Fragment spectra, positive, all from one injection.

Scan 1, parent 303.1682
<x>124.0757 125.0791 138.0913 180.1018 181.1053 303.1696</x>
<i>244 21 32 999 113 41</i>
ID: Ion formula probably C17H23N2O3+. Eluted at 2.6 min.
Assigned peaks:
303.1696 C17H23N2O3+ (precursor)
180.1018 C10H14NO2+
124.0757 C7H10NO+

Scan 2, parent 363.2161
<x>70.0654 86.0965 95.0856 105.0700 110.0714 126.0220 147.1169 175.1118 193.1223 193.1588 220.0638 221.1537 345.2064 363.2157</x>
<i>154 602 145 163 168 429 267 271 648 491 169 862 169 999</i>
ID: Precursor loses H2O to 345.2064. Small ions: 147.1169 C11H15+, 105.0700 C8H9+, 95.0856 C7H11+, 86.0965 C5H12N+, 70.0654 C4H8N+. Eluted at 2.6 min.

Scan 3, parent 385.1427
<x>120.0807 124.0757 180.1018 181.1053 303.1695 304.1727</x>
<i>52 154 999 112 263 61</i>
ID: Small ions: 120.0807 C8H10N+. Candidate ion formulas, none certain: C17H25N2O6S+, score 0.25. Eluted at 2.7 min.

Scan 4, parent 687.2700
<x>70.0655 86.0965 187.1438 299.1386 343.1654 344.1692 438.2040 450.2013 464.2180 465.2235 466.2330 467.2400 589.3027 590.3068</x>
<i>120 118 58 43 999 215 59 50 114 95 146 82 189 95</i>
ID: Small ions: 86.0965 C5H12N+, 70.0655 C4H8N+. Eluted at 2.7 min.

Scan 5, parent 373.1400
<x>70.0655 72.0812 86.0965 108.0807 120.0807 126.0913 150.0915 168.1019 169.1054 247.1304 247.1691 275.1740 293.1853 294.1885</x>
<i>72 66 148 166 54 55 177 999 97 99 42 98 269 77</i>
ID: Precursor loses SO3 to 293.1853. Small ions: 120.0807 C8H10N+, 108.0807 C7H10N+, 86.0965 C5H12N+, 72.0812 C4H10N+, 70.0655 C4H8N+. Eluted at 2.7 min.

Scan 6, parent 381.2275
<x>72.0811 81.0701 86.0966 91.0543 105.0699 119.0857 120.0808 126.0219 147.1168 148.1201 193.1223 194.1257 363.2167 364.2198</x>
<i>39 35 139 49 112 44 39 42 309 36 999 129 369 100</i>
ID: Precursor loses H2O to 363.2167. Small ions: 147.1168 C11H15+, 105.0699 C8H9+, 86.0966 C5H12N+. Candidate ion formulas, none certain: C22H29N4O2+, score 0.40. Eluted at 2.6 min.

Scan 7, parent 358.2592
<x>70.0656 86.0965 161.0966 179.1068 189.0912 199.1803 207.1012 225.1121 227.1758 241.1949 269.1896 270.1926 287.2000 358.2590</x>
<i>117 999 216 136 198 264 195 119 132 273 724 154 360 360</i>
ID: Small ions: 86.0965 C5H12N+, 70.0656 C4H8N+. Candidate ion formulas, none certain: C19H36NO5+, score 0.30. Eluted at 2.6 min.

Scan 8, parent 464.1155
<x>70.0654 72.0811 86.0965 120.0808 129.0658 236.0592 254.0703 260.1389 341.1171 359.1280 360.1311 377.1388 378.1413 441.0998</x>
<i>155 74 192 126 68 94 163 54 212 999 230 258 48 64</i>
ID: Small ions: 129.0658 C5H9N2O2+, 120.0808 C8H10N+, 86.0965 C5H12N+, 72.0811 C4H10N+, 70.0654 C4H8N+. Eluted at 2.7 min.

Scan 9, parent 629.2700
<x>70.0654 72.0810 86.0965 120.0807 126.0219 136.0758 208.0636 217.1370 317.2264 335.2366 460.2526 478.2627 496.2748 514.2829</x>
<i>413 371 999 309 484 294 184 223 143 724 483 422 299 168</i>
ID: Small ions: 120.0807 C8H10N+, 86.0965 C5H12N+, 72.0810 C4H10N+, 70.0654 C4H8N+. Eluted at 2.7 min.

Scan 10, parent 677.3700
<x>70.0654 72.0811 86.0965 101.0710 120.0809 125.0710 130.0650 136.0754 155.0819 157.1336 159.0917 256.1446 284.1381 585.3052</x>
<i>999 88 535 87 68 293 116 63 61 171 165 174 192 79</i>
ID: Ion formula probably C36H49N6O7+. This spectrum alone may not be enough to confirm it. Eluted at 2.6 min.
Assigned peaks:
256.1446 C15H18N3O+
159.0917 C10H11N2+
157.1336 C8H17N2O+
155.0819 C7H11N2O2+
136.0754 C8H10NO+
130.0650 C9H8N+
125.0710 C6H9N2O+
120.0809 C8H10N+
101.0710 C4H9N2O+
86.0965 C5H12N+
72.0811 C4H10N+
70.0654 C4H8N+

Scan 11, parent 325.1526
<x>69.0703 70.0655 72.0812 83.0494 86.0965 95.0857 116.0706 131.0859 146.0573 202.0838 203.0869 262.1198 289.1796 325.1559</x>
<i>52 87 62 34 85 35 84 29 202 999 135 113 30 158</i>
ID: Ion formula probably C17H22N2NaO3+. A better scan would help confirm this. Eluted at 2.7 min.
Assigned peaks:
325.1559 C17H22N2NaO3+ (precursor)
262.1198 C16H17NNaO+ (loss of CH5NO2)
202.0838 C10H13NNaO2+
146.0573 C7H9NNaO+
116.0706 C5H10NO2+
86.0965 C5H12N+
72.0812 C4H10N+
70.0655 C4H8N+
69.0703 C5H9+

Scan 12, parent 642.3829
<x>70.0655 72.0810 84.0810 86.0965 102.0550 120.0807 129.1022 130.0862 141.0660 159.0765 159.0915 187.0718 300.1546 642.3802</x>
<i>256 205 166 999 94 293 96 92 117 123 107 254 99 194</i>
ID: Small ions: 159.0915 C10H11N2+, 120.0807 C8H10N+, 102.0550 C4H8NO2+, 86.0965 C5H12N+, 84.0810 C5H10N+, 72.0810 C4H10N+, 70.0655 C4H8N+. Eluted at 2.6 min.

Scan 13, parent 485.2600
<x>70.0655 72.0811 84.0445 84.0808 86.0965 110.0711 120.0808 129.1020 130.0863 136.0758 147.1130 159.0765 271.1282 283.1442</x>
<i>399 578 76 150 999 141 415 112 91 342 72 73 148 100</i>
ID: Ion formula probably C22H37N4O8+. Eluted at 2.5 min.
Assigned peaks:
271.1282 C12H19N2O5+
159.0765 C6H11N2O3+
147.1130 C6H15N2O2+
136.0758 C8H10NO+
130.0863 C6H12NO2+
129.1020 C6H13N2O+
120.0808 C8H10N+
110.0711 C5H8N3+
86.0965 C5H12N+
84.0808 C5H10N+
84.0445 C4H6NO+
72.0811 C4H10N+
70.0655 C4H8N+

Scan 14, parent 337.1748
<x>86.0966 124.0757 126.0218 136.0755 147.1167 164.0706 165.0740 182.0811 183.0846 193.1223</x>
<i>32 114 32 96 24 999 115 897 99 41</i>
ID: Ion formula probably C17H25N2O5+. This ion alone may not settle the call. Eluted at 2.7 min.
Assigned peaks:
193.1223 C12H17O2+
182.0811 C9H12NO3+
164.0706 C9H10NO2+
136.0755 C8H10NO+
124.0757 C7H10NO+

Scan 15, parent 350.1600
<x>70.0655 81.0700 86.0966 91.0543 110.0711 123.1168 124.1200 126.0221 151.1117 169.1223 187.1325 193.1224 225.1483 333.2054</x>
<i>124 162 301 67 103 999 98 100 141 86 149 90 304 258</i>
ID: Small ions: 123.1168 C9H15+, 91.0543 C7H7+, 86.0966 C5H12N+, 81.0700 C6H9+, 70.0655 C4H8N+. Candidate ion formulas, none certain: C18H24NO6+, score 0.37. Eluted at 2.7 min.

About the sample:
Source: Mus musculus
Acquired on: Q Exactive
Preparation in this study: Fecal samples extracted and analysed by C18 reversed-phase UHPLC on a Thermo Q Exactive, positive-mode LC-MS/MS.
This injection: latitude and longitude as deposited: 42.06 N, 87.67 W; strain: C57BL/6N; time: day 4 of sleep disruption; medium: high-fat diet; material: feces; treatment: control (no sleep disruption); method: C18 RP UHPLC, Q Exactive, positive mode
Data set: ONR MouseStudy
